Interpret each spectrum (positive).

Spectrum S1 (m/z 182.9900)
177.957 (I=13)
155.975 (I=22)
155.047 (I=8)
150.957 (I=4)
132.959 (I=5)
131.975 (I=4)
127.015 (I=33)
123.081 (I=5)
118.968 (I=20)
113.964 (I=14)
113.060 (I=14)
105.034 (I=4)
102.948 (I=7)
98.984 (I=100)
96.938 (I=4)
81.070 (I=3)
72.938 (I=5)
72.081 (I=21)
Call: Reads as inorganic or metal-containing ion. RT 194 s.

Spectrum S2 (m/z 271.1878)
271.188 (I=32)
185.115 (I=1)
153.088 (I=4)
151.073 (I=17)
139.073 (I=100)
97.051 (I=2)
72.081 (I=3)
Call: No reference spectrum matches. No confident formula. RT 194 s.

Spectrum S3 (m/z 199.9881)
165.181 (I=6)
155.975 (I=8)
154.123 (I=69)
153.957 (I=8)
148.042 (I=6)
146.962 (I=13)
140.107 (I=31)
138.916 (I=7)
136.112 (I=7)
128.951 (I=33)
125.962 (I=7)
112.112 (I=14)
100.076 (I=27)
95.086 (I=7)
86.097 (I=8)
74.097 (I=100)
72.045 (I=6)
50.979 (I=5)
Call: Reads as inorganic or metal-containing ion. This scan alone may not settle the call. RT 195 s.

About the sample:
Sample origin: Mus musculus
MS platform: Q Exactive
Preparation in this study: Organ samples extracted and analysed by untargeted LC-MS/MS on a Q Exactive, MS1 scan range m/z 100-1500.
Run details: sex: female; material: lung
Dataset: ABX 3D Mouse Plates 22-28
Tags: 3DMouse
